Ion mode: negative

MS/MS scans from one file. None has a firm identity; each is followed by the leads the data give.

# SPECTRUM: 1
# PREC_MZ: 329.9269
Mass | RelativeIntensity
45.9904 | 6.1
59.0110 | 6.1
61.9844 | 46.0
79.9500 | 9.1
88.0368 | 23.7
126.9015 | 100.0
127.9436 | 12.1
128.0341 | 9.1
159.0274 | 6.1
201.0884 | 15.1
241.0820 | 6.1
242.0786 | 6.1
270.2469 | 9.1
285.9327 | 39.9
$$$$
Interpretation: Losses from the precursor: CO2 to 285.9327. Low-mass fragments fit 128.0341 C5H6NO3-.

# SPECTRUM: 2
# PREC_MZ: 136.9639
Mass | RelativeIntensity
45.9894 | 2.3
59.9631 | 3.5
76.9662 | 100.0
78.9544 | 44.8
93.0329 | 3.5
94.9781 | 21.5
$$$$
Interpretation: Likely inorganic or metal-containing ion. (p = 0.80)

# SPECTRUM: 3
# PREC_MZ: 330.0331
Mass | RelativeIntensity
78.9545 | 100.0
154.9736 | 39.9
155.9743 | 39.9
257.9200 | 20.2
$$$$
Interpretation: Likely inorganic or metal-containing ion. (p = 0.80)

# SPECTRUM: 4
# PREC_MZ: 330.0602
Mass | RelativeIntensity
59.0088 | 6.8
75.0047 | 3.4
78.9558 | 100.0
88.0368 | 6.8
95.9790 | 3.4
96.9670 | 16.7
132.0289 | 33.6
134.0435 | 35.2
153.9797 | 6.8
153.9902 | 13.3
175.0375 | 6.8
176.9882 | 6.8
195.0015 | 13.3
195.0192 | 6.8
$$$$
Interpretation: Ion formula C10H13N5O6P-; adduct and structure open.

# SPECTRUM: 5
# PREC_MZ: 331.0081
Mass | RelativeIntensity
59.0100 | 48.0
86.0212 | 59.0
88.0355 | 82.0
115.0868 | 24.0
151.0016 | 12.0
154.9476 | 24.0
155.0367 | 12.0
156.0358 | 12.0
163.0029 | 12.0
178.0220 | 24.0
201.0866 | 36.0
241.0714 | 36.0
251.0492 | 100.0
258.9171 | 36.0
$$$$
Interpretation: Losses from the precursor: SO3 to 251.0492. Low-mass fragments fit 115.0868 C5H11N2O-.

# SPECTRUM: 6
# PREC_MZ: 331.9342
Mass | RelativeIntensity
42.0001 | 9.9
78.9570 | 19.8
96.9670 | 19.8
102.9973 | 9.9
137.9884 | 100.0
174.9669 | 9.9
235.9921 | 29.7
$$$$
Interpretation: Tentatively Hydrochlorothiazide, NS(=O)(=O)c1cc2c(cc1Cl)NCNS2(=O)=O (C7H8ClN3O4S2, [M+Cl]-). (p = 0.56).
Assigned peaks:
m/z 78.9570 CClO2-
m/z 174.9669 C2H5Cl2N2O3-
Ranked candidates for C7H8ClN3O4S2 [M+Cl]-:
Hydrochlorothiazide, NS(=O)(=O)c1cc2c(cc1Cl)NCNS2(=O)=O: 56%
something else: 44%

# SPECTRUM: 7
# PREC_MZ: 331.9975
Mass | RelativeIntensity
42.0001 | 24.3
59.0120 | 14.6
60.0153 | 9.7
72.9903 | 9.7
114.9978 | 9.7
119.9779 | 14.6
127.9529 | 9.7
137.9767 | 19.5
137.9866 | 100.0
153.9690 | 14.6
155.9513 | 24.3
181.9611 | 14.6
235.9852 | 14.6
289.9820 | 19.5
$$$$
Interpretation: Losses from the precursor: C2H2O to 289.9820. Low-mass fragments fit 59.0120 C2H3O2-.

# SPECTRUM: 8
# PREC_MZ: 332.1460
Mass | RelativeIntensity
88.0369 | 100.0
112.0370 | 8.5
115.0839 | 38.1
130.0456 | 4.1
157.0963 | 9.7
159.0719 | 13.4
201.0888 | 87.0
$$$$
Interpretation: Best ion formula, uncertain: C13H22N3O7-.

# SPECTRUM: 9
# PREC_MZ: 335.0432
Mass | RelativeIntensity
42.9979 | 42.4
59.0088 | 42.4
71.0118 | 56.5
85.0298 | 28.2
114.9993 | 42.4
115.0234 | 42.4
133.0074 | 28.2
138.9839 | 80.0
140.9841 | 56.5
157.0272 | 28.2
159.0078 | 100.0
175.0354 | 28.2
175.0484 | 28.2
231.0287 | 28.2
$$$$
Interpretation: Losses from the precursor: C6H8O6 to 159.0078. Low-mass fragments fit 85.0298 C4H5O2-, 71.0118 C3H3O2-.

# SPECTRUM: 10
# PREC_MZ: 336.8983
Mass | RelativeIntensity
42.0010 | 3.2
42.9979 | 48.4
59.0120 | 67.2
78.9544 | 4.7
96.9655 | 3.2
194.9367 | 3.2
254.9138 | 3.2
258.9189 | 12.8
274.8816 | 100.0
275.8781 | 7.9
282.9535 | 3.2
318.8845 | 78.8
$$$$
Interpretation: Losses from the precursor: H2O to 318.8845. Low-mass fragments fit 59.0120 C2H3O2-.

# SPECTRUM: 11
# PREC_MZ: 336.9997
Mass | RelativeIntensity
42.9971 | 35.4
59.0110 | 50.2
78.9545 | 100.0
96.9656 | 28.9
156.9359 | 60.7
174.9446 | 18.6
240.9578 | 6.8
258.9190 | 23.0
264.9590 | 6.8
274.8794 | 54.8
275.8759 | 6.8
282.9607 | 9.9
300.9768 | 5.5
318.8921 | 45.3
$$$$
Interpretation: Likely inorganic or metal-containing ion. (p = 0.80)

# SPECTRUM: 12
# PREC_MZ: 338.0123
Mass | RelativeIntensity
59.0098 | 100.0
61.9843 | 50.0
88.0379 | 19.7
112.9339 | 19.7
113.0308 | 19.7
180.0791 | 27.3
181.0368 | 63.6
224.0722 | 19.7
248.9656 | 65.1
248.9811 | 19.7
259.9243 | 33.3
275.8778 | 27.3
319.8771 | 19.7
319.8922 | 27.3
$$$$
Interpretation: Low-mass fragments fit 88.0379 C3H6NO2-.

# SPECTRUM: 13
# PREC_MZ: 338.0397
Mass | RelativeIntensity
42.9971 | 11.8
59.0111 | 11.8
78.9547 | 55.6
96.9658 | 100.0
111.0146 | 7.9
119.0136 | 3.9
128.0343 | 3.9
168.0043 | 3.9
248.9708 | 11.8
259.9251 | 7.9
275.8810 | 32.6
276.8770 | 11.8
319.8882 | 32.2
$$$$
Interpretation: Ion C9H13N3O9P-, likely [M-H]- of C9H14N3O9P; structure open. Some main peaks are unassigned, so the spectrum may be mixed.

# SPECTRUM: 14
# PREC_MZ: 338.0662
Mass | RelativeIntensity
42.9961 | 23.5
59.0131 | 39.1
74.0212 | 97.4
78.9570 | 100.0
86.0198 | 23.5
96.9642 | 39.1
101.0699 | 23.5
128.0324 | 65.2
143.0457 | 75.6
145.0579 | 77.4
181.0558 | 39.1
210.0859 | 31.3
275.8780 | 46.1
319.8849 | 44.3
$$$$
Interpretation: Best ion formula, uncertain: C10H16N3O8S-.

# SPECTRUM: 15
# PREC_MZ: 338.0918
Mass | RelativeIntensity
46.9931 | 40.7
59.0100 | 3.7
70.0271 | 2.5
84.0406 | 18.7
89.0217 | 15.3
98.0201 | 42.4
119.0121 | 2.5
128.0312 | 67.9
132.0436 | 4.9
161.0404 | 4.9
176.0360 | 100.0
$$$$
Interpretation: Ion formula C12H20NO8S-; adduct and structure open.

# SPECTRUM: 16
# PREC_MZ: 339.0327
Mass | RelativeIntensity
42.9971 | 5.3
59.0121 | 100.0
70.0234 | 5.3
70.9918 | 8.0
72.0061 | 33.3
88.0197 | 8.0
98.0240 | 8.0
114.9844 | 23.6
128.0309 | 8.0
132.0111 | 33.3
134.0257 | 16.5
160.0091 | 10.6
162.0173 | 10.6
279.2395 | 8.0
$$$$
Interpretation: Low-mass fragments fit 98.0240 C4H4NO2-, 59.0121 C2H3O2-.

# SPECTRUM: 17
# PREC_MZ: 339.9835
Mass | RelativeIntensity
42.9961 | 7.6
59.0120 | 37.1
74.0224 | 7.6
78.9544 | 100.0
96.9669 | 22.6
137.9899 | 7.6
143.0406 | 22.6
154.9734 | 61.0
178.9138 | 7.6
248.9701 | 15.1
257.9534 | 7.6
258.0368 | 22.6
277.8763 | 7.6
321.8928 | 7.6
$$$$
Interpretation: Low-mass fragments fit 74.0224 C2H4NO2-, 59.0120 C2H3O2-.

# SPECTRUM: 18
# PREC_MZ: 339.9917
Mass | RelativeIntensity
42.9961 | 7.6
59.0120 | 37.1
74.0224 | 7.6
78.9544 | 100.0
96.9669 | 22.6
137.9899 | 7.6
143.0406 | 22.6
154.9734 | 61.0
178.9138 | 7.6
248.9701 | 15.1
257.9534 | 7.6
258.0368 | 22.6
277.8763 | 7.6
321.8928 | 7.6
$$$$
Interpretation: Low-mass fragments fit 74.0224 C2H4NO2-, 59.0120 C2H3O2-. Tentative formulas, best first: C8H10N3O8S2- (score 0.13, explains 67%).

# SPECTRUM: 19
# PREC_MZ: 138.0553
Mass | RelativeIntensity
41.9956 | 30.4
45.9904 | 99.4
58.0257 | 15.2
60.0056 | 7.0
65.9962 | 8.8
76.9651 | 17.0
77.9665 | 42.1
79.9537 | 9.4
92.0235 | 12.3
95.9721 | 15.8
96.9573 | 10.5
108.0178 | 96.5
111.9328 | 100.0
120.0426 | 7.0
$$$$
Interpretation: Best ion formula, uncertain: C7H8NO2-. The call may need more than this one scan. Some main peaks are unassigned, so the spectrum may be mixed.

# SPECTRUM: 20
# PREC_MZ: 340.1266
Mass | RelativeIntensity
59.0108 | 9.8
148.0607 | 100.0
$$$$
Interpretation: Best ion formula, uncertain: C13H18N5O6-. (p = 0.78)

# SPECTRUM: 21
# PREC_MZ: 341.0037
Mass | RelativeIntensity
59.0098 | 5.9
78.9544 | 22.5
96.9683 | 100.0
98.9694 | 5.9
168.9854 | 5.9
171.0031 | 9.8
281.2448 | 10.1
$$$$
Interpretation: Best ion formula, uncertain: C6H15O12P2-. The call may need more than this one scan. (p = 0.56).
Assigned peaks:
m/z 96.9683 H2O4P-
m/z 171.0031 C3H8O6P-
Ranked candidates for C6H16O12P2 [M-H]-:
1,6-di-o-phosphono-mannitol, O=P(O)(O)OCC(O)C(O)C(O)C(O)COP(=O)(O)O: 8%
O=P(O)(O)OCC(O)C(O)C(O)C(O)C(O)P(=O)(O)O (in silico): 4%
something else: 88%

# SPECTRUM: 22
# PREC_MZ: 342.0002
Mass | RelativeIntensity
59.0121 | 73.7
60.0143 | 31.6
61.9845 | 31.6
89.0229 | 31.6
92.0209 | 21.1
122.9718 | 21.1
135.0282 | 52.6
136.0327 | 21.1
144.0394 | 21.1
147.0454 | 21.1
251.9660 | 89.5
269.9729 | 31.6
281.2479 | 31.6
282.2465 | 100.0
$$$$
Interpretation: Low-mass fragments fit 89.0229 C3H5O3-, 59.0121 C2H3O2-.

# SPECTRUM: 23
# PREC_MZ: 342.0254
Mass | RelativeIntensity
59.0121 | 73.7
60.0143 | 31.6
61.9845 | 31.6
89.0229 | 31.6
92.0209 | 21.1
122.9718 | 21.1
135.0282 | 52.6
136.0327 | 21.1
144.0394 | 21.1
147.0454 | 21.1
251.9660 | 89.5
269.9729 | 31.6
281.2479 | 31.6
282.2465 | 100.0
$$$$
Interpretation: Low-mass fragments fit 89.0229 C3H5O3-, 59.0121 C2H3O2-.

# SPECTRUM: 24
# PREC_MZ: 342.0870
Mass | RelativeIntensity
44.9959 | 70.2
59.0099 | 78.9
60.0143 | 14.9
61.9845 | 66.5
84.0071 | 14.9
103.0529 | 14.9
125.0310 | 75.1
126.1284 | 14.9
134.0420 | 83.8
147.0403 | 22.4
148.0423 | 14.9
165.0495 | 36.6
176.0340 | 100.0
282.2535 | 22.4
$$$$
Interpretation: Low-mass fragments fit 126.1284 C8H16N-, 84.0071 C3H2NO2-.

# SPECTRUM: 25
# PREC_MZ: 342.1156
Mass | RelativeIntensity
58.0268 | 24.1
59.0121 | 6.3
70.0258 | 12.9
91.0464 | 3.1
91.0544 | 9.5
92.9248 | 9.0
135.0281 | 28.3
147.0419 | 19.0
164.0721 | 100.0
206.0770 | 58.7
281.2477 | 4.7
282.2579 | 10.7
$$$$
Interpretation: Low-mass fragments fit 91.0544 C7H7-, 59.0121 C2H3O2-.

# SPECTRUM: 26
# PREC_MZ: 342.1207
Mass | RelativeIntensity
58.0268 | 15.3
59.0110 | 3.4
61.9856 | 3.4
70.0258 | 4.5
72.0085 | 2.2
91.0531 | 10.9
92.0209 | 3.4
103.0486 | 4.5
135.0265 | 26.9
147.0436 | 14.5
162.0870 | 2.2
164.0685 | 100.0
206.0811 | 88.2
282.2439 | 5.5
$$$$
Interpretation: Best ion formula, uncertain: C15H20NO8-. (p = 0.55).
Assigned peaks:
m/z 91.0531 C7H7-
m/z 147.0436 C9H7O2-
m/z 164.0685 C9H10NO2-
m/z 206.0811 C11H12NO3-

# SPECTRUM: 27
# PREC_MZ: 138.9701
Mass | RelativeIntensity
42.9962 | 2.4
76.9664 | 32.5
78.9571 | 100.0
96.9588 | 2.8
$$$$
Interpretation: Best ion formula, uncertain: C2H3O5S-. Some main peaks are unassigned, so the spectrum may be mixed.

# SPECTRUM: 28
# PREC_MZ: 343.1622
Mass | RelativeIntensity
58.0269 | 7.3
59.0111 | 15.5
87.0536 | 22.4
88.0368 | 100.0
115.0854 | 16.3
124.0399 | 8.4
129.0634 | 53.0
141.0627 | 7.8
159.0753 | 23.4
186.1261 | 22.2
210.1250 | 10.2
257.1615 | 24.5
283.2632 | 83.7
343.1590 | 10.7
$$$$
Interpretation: Low-mass fragments fit 124.0399 C6H6NO2-, 115.0854 C5H11N2O-.

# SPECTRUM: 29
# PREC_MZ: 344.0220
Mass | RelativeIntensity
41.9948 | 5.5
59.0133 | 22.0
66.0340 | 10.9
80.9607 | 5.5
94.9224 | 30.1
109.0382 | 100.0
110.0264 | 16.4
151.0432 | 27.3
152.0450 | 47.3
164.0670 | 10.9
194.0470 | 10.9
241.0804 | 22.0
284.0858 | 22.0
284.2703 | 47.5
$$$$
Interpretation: Low-mass fragments fit 66.0340 C4H4N-, 59.0133 C2H3O2-.
